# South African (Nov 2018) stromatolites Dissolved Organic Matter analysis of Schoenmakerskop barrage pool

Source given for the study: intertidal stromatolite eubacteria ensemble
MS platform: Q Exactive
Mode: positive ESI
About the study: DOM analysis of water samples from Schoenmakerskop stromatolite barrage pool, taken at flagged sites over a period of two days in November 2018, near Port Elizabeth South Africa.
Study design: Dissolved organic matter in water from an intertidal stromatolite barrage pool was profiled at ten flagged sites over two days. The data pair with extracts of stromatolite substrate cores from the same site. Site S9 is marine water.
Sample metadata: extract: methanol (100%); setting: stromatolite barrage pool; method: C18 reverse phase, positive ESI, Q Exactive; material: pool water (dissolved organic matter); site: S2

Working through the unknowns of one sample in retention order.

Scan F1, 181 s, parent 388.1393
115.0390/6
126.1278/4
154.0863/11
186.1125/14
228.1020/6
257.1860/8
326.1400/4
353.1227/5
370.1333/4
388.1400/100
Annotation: Best ion formula, uncertain: C20H22NO7+. Confidence 0.82.
Peak assignments: m/z 115.0390 C5H7O3+; m/z 126.1278 C8H16N+; m/z 154.0863 C8H12NO2+; m/z 186.1125 C9H16NO3+; m/z 228.1020 C14H14NO2+; m/z 388.1400 C20H22NO7+ (precursor)

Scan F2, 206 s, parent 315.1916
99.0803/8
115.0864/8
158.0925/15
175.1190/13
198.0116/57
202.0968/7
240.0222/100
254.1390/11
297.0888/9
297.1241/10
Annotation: By mass alone: 115.0864 C5H11N2O+, 99.0803 C6H11O+.

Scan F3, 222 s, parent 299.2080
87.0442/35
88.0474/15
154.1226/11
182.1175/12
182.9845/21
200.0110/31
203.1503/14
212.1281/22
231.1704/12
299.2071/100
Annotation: By mass alone: 154.1226 C9H16NO+, 87.0442 C4H7O2+.

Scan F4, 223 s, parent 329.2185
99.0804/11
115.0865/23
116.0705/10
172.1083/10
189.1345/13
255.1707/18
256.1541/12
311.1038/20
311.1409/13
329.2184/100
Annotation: Best ion formula, uncertain: C15H29N4O4+. Confidence 0.84.
Peak assignments: m/z 99.0804 C6H11O+; m/z 115.0865 C5H11N2O+; m/z 116.0705 C5H10NO2+; m/z 172.1083 C7H14N3O2+; m/z 189.1345 C7H17N4O2+; m/z 255.1707 C13H23N2O3+ (loss of C2H6N2O); m/z 256.1541 C13H22NO4+ (loss of C2H7N3); m/z 329.2184 C15H29N4O4+ (precursor)

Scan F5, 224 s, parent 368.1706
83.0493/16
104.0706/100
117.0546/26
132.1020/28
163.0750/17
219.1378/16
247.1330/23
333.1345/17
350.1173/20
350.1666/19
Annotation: Best ion formula, uncertain: C18H26NO7+. Confidence 0.87.
Peak assignments: m/z 83.0493 C5H7O+; m/z 104.0706 C4H10NO2+; m/z 117.0546 C5H9O3+; m/z 132.1020 C6H14NO2+; m/z 163.0750 C10H11O2+; m/z 219.1378 C14H19O2+; m/z 247.1330 C15H19O3+
Chance of each structure: Retrorsine N-oxide, CC=C1CC(C)C(O)(CO)C(=O)OCC2=CC[N+]3([O-])CCC(OC1=O)C23 as [M+H]+: 14%; CCc1oc(=O)cc2c1CC1OC(=O)C3(C)C(O)C(O)C(O)C2(C)C13 as [M+NH4]+: 3%; other: 83%

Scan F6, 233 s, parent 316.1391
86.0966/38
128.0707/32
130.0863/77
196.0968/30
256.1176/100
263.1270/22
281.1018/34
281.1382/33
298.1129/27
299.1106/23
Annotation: Best ion formula, uncertain: C14H22NO7+. Confidence 0.89.
Peak assignments: m/z 86.0966 C5H12N+; m/z 128.0707 C6H10NO2+; m/z 130.0863 C6H12NO2+; m/z 196.0968 C10H14NO3+; m/z 256.1176 C12H18NO5+ (loss of C2H4O2); m/z 281.1018 C14H17O6+ (loss of H2O + NH3)

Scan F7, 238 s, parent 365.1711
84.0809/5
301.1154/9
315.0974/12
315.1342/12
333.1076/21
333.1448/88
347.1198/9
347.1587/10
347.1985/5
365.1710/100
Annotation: Best ion formula, uncertain: C18H25N2O6+. A better scan would help confirm this. Confidence 0.89.
Peak assignments: m/z 84.0809 C5H10N+; m/z 315.1342 C17H19N2O4+ (loss of CH6O2); m/z 333.1448 C17H21N2O5+ (loss of CH4O); m/z 365.1710 C18H25N2O6+ (precursor)

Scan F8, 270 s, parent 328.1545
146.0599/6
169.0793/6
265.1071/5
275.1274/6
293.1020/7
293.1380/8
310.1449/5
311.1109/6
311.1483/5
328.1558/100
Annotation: Likely formula C19H21NO4 ([M+H]+, ion C19H22NO4+). A better scan would help confirm this. Confidence 0.75.
Peak assignments: m/z 146.0599 C9H8NO+; m/z 275.1274 C16H19O4+ (loss of C3H3N); m/z 328.1558 C19H22NO4+ (precursor)

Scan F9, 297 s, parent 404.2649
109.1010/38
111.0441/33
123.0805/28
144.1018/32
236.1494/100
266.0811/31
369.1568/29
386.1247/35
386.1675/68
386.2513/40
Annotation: Best ion formula, uncertain: C20H38NO7+. Confidence 0.60.
Peak assignments: m/z 109.1010 C8H13+; m/z 111.0441 C6H7O2+; m/z 123.0805 C8H11O+; m/z 236.1494 C10H22NO5+

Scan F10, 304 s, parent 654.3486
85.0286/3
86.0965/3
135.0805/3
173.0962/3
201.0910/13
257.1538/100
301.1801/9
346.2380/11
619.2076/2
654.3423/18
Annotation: Ranked ion formulas (unconfirmed): C33H52NO12+ 0.68. If right, neutral C33H48O12, [M+NH4]+. If C33H52NO12+: main product ions: 346.2380 C21H32NO3+, 301.1801 C19H25O3+, 257.1538 C17H21O2+, 201.0910 C13H13O2+.

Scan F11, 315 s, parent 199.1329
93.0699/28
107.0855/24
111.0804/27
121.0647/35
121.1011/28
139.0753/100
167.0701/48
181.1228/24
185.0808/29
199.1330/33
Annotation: Neutral losses: H2O to 181.1228. By mass alone: 139.0753 C8H11O2+, 111.0804 C7H11O+, 107.0855 C8H11+, 93.0699 C7H9+.

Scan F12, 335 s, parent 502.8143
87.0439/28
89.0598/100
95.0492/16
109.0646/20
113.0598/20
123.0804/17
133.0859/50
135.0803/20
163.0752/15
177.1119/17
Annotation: By mass alone: 135.0803 C9H11O+, 133.0859 C6H13O3+, 123.0804 C8H11O+, 113.0598 C6H9O2+, 109.0646 C7H9O+, 95.0492 C6H7O+, 89.0598 C4H9O2+, 87.0439 C4H7O2+.

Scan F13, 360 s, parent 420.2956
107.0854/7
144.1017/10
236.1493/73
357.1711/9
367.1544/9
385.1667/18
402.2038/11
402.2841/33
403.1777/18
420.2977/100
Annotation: Neutral losses: H2O to 402.2841. Ranked ion formulas (unconfirmed): C21H42NO7+ 0.88. If right, neutral C21H41NO7, [M+H]+. If C21H42NO7+: peaks explained: 402.2841 C21H40NO6+, 236.1493 C10H22NO5+, 144.1017 C7H14NO2+, 107.0854 C8H11+.

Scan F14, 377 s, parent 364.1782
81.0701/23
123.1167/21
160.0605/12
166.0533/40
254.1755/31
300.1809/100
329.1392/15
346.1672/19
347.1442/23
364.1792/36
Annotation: Neutral losses: H2O to 346.1672. By mass alone: 160.0605 C6H10NO4+, 123.1167 C9H15+, 81.0701 C6H9+. Ranked ion formulas (unconfirmed): C16H30NO6S+ 0.09.

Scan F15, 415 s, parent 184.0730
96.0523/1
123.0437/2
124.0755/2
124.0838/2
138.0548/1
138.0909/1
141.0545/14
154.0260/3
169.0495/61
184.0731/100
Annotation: By mass alone: 169.0495 C8H9O4+, 141.0545 C7H9O3+. Ranked ion formulas (unconfirmed): C5H15NO4P+ 0.10.
